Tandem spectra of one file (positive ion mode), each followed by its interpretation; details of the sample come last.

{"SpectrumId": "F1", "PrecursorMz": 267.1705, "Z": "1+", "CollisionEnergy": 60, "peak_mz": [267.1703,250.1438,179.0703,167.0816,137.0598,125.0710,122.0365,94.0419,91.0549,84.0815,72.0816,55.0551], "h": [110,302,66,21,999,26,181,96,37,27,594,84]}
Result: Likely COc1cc(CCC(=O)NCCCCN)ccc1O (C14H22N2O3, [M+H]+). Class: Phenols. Estimated probability 0.75. Retention time: 2.7 min.
Peak assignments: 55.0551 C4H7+; 72.0816 C4H10N+ (piece *CCCCN); 122.0365 C7H6O2+•; 137.0598 C8H9O2+ (piece *Cc1ccc(O)c(OC)c1); 179.0703 C10H11O3+ (piece *C(=O)CCc1ccc(O)c(OC)c1); 267.1703 C14H23N2O3+ precursor
Ranked candidates for C14H22N2O3 [M+H]+: 75% COc1cc(CCC(=O)NCCCCN)ccc1O; 25% none of these

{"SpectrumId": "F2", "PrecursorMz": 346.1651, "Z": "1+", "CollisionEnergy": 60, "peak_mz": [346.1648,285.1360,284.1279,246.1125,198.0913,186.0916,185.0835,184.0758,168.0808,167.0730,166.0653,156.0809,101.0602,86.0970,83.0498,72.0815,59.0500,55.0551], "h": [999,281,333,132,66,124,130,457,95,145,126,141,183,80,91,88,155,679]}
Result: Low-mass fragments fit 101.0602 C5H9O2+, 86.0970 C5H12N+, 83.0498 C5H7O+, 72.0815 C4H10N+. Retention time: 2.7 min.

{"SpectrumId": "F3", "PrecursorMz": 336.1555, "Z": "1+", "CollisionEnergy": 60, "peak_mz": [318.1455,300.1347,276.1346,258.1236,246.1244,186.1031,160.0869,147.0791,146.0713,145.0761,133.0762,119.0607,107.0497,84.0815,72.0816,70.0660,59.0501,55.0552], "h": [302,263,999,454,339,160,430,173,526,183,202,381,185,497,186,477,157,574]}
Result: Mass differences fit H2O to 318.1455, 2 H2O to 300.1347, C2H4O2 to 276.1346, C8H13NO5 to 133.0762. Low-mass fragments fit 133.0762 C8H9N2+, 119.0607 C7H7N2+, 107.0497 C7H7O+, 84.0815 C5H10N+, 72.0816 C4H10N+, 70.0660 C4H8N+. Retention time: 2.7 min.

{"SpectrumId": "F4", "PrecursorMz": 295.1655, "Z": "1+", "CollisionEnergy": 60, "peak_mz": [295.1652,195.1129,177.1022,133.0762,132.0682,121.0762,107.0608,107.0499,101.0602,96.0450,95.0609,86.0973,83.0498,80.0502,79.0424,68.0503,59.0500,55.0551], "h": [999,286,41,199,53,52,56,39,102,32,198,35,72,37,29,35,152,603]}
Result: Tentatively H-Tyr-Leu-OH, CC(C)CC(NC(=O)C(N)Cc1ccc(O)cc1)C(=O)O or a related isomer (C15H22N2O4, [M+H]+). This spectrum alone may not be enough to confirm it. Estimated probability 0.63. Retention time: 2.7 min.
Peak assignments: 55.0551 C4H7+; 59.0500 C3H7O+; 68.0503 C4H6N+; 80.0502 C5H6N+; 83.0498 C5H7O+; 86.0973 C5H12N+; 95.0609 C5H7N2+; 96.0450 C5H6NO+ (loss of C10H17NO3); 101.0602 C5H9O2+ (loss of C10H14N2O2); 107.0499 C7H7O+ (loss of C8H16N2O3); 107.0608 C6H7N2+ (loss of C9H16O4); 121.0762 C7H9N2+ (loss of C8H14O4); 133.0762 C8H9N2+ (loss of C7H14O4); 177.1022 C10H13N2O+ (loss of C5H10O3); 195.1129 C10H15N2O2+ (loss of C5H8O2); 295.1652 C15H23N2O4+ precursor

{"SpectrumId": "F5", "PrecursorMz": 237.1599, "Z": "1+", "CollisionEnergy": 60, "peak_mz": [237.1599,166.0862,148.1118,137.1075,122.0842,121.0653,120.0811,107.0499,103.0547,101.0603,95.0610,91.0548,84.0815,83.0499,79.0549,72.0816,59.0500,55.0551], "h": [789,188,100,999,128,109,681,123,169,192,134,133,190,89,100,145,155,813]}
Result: Tentative composition C13H21N2O2+. Estimated probability 0.69. Retention time: 2.8 min.
Peak assignments: 55.0551 C4H7+ (loss of C9H14N2O2); 59.0500 C3H7O+ (loss of C10H14N2O); 72.0816 C4H10N+ (loss of C9H11NO2); 79.0549 C6H7+ (loss of C7H14N2O2); 83.0499 C5H7O+ (loss of C8H14N2O); 84.0815 C5H10N+ (loss of C8H11NO2); 91.0548 C7H7+ (loss of C6H14N2O2); 95.0610 C5H7N2+ (loss of C8H14O2); 101.0603 C5H9O2+ (loss of C8H12N2); 103.0547 C8H7+ (loss of C5H14N2O2); 107.0499 C7H7O+ (loss of C6H14N2O); 120.0811 C8H10N+ (loss of C5H11NO2); 121.0653 C8H9O+ (loss of C5H12N2O); 137.1075 C8H13N2+ (loss of C5H8O2); 148.1118 C10H14N+ (loss of C3H7NO2); 166.0862 C9H12NO2+ (loss of C4H9N); 237.1599 C13H21N2O2+ precursor

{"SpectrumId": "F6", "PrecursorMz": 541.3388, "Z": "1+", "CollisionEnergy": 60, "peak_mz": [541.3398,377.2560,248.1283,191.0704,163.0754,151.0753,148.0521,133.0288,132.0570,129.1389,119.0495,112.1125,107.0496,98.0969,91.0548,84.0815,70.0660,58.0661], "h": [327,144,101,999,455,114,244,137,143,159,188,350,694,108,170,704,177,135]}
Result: C30H45N4O5+; most likely C30H44N4O5 as [M+H]+. No structure assigned. Class: Cinnamic acids and derivatives. Estimated probability 0.80. Retention time: 2.8 min.
Peak assignments: 58.0661 C3H8N+; 70.0660 C4H8N+; 84.0815 C5H10N+; 91.0548 C7H7+; 98.0969 C6H12N+; 107.0496 C7H7O+; 112.1125 C7H14N+; 119.0495 C8H7O+; 129.1389 C7H17N2+; 132.0570 C7H6N3+; 133.0288 C8H5O2+; 148.0521 C7H6N3O+; 151.0753 C9H11O2+; 163.0754 C10H11O2+; 191.0704 C11H11O3+; 248.1283 C12H16N4O2+•; 377.2560 C20H33N4O3+ (loss of C10H12O2); 541.3398 C30H45N4O5+ precursor
Ranked candidates for C30H44N4O5 [M+H]+: 12% COc1ccc(C=CC(=O)N(CCCN)CCCCN(CCCN)C(=O)CCc2ccc(O)cc2)cc1OC (in silico); 5% COc1ccc(C=CC(=O)N(CCCN)CCCCNCCCNC(=O)CCc2ccc(O)cc2)cc1OC (in silico); 83% none of these

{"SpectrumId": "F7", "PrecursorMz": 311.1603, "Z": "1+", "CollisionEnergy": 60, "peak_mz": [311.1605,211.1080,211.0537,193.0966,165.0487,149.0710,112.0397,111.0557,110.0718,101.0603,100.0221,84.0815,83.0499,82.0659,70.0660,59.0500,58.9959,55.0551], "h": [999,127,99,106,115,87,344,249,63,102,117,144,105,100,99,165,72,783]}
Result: C15H23N2O5+; most likely C15H22N2O5 as [M+H]+. No structure assigned. Estimated probability 0.78. Retention time: 2.8 min.
Peak assignments: 55.0551 C4H7+; 59.0500 C3H7O+; 70.0660 C4H8N+; 82.0659 C5H8N+; 83.0499 C5H7O+; 84.0815 C5H10N+; 101.0603 C5H9O2+; 111.0557 C5H7N2O+; 112.0397 C5H6NO2+ (loss of C10H17NO3); 149.0710 C8H9N2O+ (loss of C7H14O4); 211.1080 C10H15N2O3+ (loss of C5H8O2); 311.1605 C15H23N2O5+ precursor
Ranked candidates for C15H22N2O5 [M+H]+: 33% 5-[[3-(4-carboxybutoxy)-2-pyridinyl]amino]pentanoic acid, O=C(O)CCCCNc1ncccc1OCCCCC(=O)O; 4% O=C(O)CCCCN(CCCCC(=O)O)c1ncccc1O (in silico); 63% none of these

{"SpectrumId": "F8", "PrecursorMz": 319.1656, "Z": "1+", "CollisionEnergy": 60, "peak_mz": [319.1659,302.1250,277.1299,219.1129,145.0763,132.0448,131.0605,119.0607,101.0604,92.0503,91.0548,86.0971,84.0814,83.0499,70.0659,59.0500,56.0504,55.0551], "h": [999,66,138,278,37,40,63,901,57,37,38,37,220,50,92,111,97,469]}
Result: Low-mass fragments fit 119.0607 C7H7N2+, 101.0604 C5H9O2+, 84.0814 C5H10N+, 83.0499 C5H7O+, 70.0659 C4H8N+. Retention time: 2.8 min.

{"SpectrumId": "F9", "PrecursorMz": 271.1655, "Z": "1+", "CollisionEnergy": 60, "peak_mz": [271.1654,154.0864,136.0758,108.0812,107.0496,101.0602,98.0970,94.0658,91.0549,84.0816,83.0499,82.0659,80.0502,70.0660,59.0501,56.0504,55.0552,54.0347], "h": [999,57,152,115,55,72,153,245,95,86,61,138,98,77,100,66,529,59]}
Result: Tentative composition C13H23N2O4+. Estimated probability 0.55. Retention time: 2.8 min.
Peak assignments: 54.0347 C3H4N+; 55.0552 C4H7+; 56.0504 C3H6N+; 59.0501 C3H7O+; 70.0660 C4H8N+; 80.0502 C5H6N+ (loss of C8H17NO4); 82.0659 C5H8N+ (loss of C8H15NO4); 83.0499 C5H7O+ (loss of C8H16N2O3); 84.0816 C5H10N+ (loss of C8H13NO4); 91.0549 C7H7+ (loss of C6H16N2O4); 94.0658 C6H8N+ (loss of C7H15NO4); 98.0970 C6H12N+ (loss of C7H11NO4); 101.0602 C5H9O2+ (loss of C8H14N2O2); 107.0496 C7H7O+ (loss of C6H16N2O3); 108.0812 C7H10N+ (loss of C6H13NO4); 136.0758 C8H10NO+ (loss of C5H13NO3); 154.0864 C8H12NO2+ (loss of C5H11NO2); 271.1654 C13H23N2O4+ precursor
Ranked candidates for C13H22N2O4 [M+H]+: 20% O=C(O)CCCCN=CCC=NCCCCC(=O)O (in silico); 80% none of these

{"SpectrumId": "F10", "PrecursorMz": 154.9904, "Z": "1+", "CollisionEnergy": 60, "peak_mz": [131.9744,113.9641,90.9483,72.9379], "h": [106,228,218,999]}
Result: Reads as inorganic or metal-containing ion. Estimated probability 0.80. Retention time: 2.8 min.

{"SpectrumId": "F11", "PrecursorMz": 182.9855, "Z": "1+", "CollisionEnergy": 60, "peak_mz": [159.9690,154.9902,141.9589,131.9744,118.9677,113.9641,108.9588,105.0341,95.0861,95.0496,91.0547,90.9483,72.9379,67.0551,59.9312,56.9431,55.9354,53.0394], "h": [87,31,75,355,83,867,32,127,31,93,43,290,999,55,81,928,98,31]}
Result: Reads as inorganic or metal-containing ion. Estimated probability 0.80. Retention time: 2.8 min.

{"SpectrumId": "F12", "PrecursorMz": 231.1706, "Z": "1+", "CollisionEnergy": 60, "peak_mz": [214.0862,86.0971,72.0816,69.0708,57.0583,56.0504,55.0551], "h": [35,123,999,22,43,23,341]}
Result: Tentatively Valylleucine, CC(C)CC(NC(=O)C(N)C(C)C)C(=O)O or a related isomer (C11H22N2O3, [M+H]+). Class: Carboxylic acids and derivatives. Estimated probability 0.59. Retention time: 2.9 min.
Peak assignments: 55.0551 C4H7+ (loss of C7H16N2O3); 72.0816 C4H10N+ (loss of C7H13NO3); 86.0971 C5H12N+ (loss of C6H11NO3)
Ranked candidates for C11H22N2O3 [M+H]+: 59% Valylleucine, CC(C)CC(NC(=O)C(N)C(C)C)C(=O)O; 4% ValylIsoleucine, CCC(C)C(NC(=O)C(N)C(C)C)C(=O)O; 37% none of these

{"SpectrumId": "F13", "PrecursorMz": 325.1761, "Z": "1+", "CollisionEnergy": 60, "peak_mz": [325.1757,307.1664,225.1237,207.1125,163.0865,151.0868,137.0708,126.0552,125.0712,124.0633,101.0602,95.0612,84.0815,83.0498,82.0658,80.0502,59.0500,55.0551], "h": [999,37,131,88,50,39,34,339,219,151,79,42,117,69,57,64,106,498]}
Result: Low-mass fragments fit 126.0552 C6H8NO2+, 125.0712 C6H9N2O+, 101.0602 C5H9O2+, 95.0612 C5H7N2+, 84.0815 C5H10N+, 83.0498 C5H7O+, 82.0658 C5H8N+, 80.0502 C5H6N+. Retention time: 2.9 min.

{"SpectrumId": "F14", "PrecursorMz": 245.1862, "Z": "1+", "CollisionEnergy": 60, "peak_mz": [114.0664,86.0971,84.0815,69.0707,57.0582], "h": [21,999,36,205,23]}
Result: Tentatively H-Leu-Ile-OH, CCC(C)C(NC(=O)C(N)CC(C)C)C(=O)O or a related isomer (C12H24N2O3, [M+H]+). Class: Carboxylic acids and derivatives. Estimated probability 0.57. Retention time: 2.9 min.
Peak assignments: 69.0707 C5H9+ (loss of C7H16N2O3); 86.0971 C5H12N+ (loss of C7H13NO3)

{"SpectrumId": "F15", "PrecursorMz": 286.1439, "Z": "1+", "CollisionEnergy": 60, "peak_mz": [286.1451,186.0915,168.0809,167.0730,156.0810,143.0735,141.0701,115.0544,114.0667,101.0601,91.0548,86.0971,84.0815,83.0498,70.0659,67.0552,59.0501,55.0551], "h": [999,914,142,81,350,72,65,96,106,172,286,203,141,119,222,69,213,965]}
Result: Tentative composition C17H20NO3+. This spectrum alone may not be enough to confirm it. Estimated probability 0.72. Retention time: 2.9 min.
Peak assignments: 55.0551 C4H7+; 59.0501 C3H7O+; 67.0552 C5H7+; 70.0659 C4H8N+; 83.0498 C5H7O+; 84.0815 C5H10N+; 86.0971 C5H12N+; 91.0548 C7H7+ (loss of C10H13NO3); 101.0601 C5H9O2+ (loss of C12H11NO); 115.0544 C9H7+ (loss of C8H13NO3); 141.0701 C11H9+ (loss of C6H11NO3); 156.0810 C11H10N+ (loss of C6H10O3); 168.0809 C12H10N+ (loss of C5H10O3); 186.0915 C12H12NO+ (loss of C5H8O2); 286.1451 C17H20NO3+ precursor

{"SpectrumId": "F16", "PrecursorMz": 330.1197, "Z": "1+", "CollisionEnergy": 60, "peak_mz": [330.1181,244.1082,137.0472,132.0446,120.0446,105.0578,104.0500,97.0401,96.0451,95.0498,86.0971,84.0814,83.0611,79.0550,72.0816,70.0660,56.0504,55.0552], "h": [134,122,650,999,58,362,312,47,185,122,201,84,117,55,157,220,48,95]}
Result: Tentative composition C15H16N5O4+. Estimated probability 0.65. Retention time: 2.9 min.
Peak assignments: 55.0552 C4H7+; 56.0504 C3H6N+; 70.0660 C4H8N+; 72.0816 C4H10N+; 79.0550 C6H7+; 83.0611 C4H7N2+; 84.0814 C5H10N+; 95.0498 C6H7O+; 96.0451 C5H6NO+; 97.0401 C4H5N2O+; 104.0500 C7H6N+; 105.0578 C7H7N+•; 120.0446 C7H6NO+; 132.0446 C8H6NO+ (loss of C7H10N4O3); 137.0472 C5H5N4O+ (loss of C10H11NO3); 330.1181 C15H16N5O4+ precursor

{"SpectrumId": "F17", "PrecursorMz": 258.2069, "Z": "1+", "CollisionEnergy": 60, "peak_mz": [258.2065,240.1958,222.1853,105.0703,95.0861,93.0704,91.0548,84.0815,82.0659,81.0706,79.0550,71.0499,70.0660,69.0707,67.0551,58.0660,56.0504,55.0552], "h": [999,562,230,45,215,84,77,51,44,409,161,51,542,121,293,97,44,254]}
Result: C14H28NO3+; most likely C14H27NO3 as [M+H]+. No structure assigned. Estimated probability 0.96. Retention time: 3.0 min.
Peak assignments: 55.0552 C4H7+; 56.0504 C3H6N+; 58.0660 C3H8N+; 67.0551 C5H7+ (loss of C9H21NO3); 69.0707 C5H9+ (loss of C9H19NO3); 70.0660 C4H8N+ (loss of C10H20O3); 71.0499 C4H7O+ (loss of C10H21NO2); 79.0550 C6H7+ (loss of C8H21NO3); 81.0706 C6H9+ (loss of C8H19NO3); 82.0659 C5H8N+ (loss of C9H20O3); 84.0815 C5H10N+ (loss of C9H18O3); 91.0548 C7H7+ (loss of C7H21NO3); 93.0704 C7H9+ (loss of C7H19NO3); 95.0861 C7H11+ (loss of C7H17NO3); 105.0703 C8H9+ (loss of C6H19NO3); 258.2065 C14H28NO3+ precursor
Ranked candidates for C14H27NO3 [M+H]+: 46% CC1NC(CCCCCCCC(=O)O)CCC1O; 54% none of these

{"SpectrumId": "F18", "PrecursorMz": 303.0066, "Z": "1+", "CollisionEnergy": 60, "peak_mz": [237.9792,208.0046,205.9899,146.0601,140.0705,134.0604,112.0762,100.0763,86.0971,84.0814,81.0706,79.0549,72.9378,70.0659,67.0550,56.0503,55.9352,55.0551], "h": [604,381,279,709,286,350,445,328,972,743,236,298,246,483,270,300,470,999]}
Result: Low-mass fragments fit 100.0763 C5H10NO+, 86.0971 C5H12N+, 84.0814 C5H10N+, 81.0706 C6H9+, 79.0549 C6H7+, 70.0659 C4H8N+, 67.0550 C5H7+. Retention time: 3.0 min.

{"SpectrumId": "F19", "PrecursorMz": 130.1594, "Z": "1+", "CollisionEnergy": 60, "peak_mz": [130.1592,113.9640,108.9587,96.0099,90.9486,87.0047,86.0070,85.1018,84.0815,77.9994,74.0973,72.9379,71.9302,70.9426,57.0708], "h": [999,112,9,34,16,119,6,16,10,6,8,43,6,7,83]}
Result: Composition C8H20N+; not identified further. This scan alone may not settle the call. Retention time: 3.0 min.

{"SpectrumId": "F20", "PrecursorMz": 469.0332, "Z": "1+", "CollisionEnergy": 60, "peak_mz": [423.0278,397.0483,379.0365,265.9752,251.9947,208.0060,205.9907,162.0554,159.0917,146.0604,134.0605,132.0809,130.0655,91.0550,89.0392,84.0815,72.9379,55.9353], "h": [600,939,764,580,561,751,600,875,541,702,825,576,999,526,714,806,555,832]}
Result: Low-mass fragments fit 146.0604 C9H8NO+, 130.0655 C9H8N+, 91.0550 C7H7+, 89.0392 C7H5+, 84.0815 C5H10N+. Retention time: 3.0 min.

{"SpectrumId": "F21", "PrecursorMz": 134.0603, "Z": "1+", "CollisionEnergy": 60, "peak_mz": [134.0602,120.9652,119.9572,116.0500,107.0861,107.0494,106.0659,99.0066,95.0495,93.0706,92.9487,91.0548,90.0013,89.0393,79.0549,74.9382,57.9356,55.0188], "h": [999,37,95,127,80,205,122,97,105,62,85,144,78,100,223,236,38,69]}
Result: Composition C8H8NO+; not identified further. Estimated probability 0.93. Retention time: 3.0 min.
Peak assignments: 55.0188 C3H3O+ (loss of C5H5N); 79.0549 C6H7+ (loss of C2HNO); 89.0393 C7H5+ (loss of CH3NO); 91.0548 C7H7+ (loss of HNCO); 95.0495 C6H7O+ (loss of C2HN); 106.0659 C7H8N+ (loss of CO); 107.0494 C7H7O+ (loss of HCN); 116.0500 C8H6N+ (loss of H2O); 134.0602 C8H8NO+ precursor
Ranked candidates: 6% 1,2,3,6-Tetrahydrophthalimide, O=C1NC(=O)C2CC=CCC12 as [M+H-H2O]+; 6% Mandelonitrile, N#CC(O)c1ccccc1 as [M+H]+; 88% none of these

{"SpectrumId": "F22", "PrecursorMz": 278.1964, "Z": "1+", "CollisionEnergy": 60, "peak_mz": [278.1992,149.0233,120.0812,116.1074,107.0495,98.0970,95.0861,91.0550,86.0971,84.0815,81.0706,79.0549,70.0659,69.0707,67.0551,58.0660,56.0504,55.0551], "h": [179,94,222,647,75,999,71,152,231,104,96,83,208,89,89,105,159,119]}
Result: C13H28NO5+; most likely C13H27NO5 as [M+H]+. No structure assigned. Estimated probability 0.88. Retention time: 3.0 min.
Peak assignments: 55.0551 C4H7+; 56.0504 C3H6N+; 58.0660 C3H8N+; 67.0551 C5H7+; 69.0707 C5H9+; 70.0659 C4H8N+; 79.0549 C6H7+ (loss of C7H21NO5); 81.0706 C6H9+ (loss of C7H19NO5); 84.0815 C5H10N+ (loss of C8H18O5); 86.0971 C5H12N+ (loss of C8H16O5); 91.0550 C7H7+ (loss of C6H21NO5); 95.0861 C7H11+ (loss of C6H17NO5); 98.0970 C6H12N+ (loss of C7H16O5); 107.0495 C7H7O+ (loss of C6H21NO4); 116.1074 C6H14NO+ (loss of C7H14O4); 120.0812 C8H10N+ (loss of C5H18O5); 278.1992 C13H28NO5+ precursor

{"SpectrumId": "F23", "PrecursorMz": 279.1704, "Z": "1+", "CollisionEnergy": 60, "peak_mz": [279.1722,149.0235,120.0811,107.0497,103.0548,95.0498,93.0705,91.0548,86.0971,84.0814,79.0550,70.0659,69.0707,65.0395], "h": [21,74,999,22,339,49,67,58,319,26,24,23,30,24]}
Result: Tentatively 2-[[(2S)-2-amino-3-phenylpropanoyl]amino]hexanoic acid, CCCCC(NC(=O)C(N)Cc1ccccc1)C(=O)O or a related isomer (C15H22N2O3, [M+H]+). Class: Carboxylic acids and derivatives. Estimated probability 0.52. Retention time: 3.1 min.
Peak assignments: 86.0971 C5H12N+ (loss of C10H11NO3); 91.0548 C7H7+ (loss of C8H16N2O3); 93.0705 C7H9+ (loss of C8H14N2O3); 95.0498 C6H7O+ (loss of C9H16N2O2); 103.0548 C8H7+ (loss of C7H16N2O3); 120.0811 C8H10N+ (loss of C7H13NO3); 149.0235 C8H5O3+ (loss of C7H18N2); 279.1722 C15H23N2O3+ precursor

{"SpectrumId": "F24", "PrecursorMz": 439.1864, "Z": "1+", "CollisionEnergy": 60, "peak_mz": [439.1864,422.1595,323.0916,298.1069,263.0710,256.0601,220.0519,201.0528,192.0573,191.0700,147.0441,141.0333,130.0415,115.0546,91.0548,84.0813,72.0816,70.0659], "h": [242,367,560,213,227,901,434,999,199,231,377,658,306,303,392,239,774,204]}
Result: Tentative composition C24H27N2O6+. Estimated probability 0.65. Retention time: 3.1 min.
Peak assignments: 70.0659 C4H8N+; 72.0816 C4H10N+; 84.0813 C5H10N+; 91.0548 C7H7+; 115.0546 C9H7+; 130.0415 C9H6O+•; 147.0441 C9H7O2+; 192.0573 C14H8O+•; 263.0710 C17H11O3+ (loss of C7H16N2O3); 439.1864 C24H27N2O6+ precursor

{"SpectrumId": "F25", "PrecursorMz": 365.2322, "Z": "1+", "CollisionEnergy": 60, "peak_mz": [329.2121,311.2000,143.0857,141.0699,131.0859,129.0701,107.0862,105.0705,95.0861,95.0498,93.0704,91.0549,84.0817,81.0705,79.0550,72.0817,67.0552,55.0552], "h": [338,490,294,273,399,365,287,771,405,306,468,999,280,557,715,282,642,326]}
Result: Mass differences fit 2 H2O to 329.2121. Low-mass fragments fit 131.0859 C10H11+, 129.0701 C10H9+, 107.0862 C8H11+, 105.0705 C8H9+, 95.0861 C7H11+, 95.0498 C6H7O+, 93.0704 C7H9+, 91.0549 C7H7+, 84.0817 C5H10N+, 81.0705 C6H9+, 79.0550 C6H7+. Retention time: 3.1 min.

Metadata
Mass spectrometer: Thermo Q Exactive Orbitrap
This injection: run type: pooled QC; duration: 2 weeks; chromatography: Reversed phase; ACQUITY UPLC HSS T3 (100 x 2.1mm, 1.8um); material: Feces
Study: Bashaga Mongolian medicine anti-liver based on ' intestinal flora-tryptophan metabolism-liver axis ' Study on the mechanism of fiber action
Accession: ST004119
